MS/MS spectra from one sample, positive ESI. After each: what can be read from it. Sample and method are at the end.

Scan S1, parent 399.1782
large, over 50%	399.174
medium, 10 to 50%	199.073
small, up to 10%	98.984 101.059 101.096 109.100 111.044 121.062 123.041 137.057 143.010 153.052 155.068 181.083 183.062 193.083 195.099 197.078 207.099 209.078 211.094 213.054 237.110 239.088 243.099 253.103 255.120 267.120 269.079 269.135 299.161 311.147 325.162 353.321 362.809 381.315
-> Low-mass fragments fit 111.044 C6H7O2+, 101.096 C6H13O+. RT = 174 s

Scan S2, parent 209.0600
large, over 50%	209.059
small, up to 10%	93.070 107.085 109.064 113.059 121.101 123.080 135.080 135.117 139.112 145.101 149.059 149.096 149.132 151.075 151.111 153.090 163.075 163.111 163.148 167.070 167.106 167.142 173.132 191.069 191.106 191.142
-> Low-mass fragments fit 135.080 C9H11O+, 113.059 C6H9O2+. RT = 226 s

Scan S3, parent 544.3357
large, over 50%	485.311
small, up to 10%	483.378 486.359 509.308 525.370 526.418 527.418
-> Composition C26H52NNaO7P+; not identified further. This scan alone may not settle the call. Much of the strong signal is not assigned to this ion. RT = 484 s

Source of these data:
Organism: Homo sapiens
Acquired on: LTQ Velos ETD
Study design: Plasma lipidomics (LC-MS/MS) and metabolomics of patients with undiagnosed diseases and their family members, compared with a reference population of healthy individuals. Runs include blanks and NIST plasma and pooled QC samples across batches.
Material: blood plasma
Method: LC-MS/MS lipidomics, positive mode
Dataset: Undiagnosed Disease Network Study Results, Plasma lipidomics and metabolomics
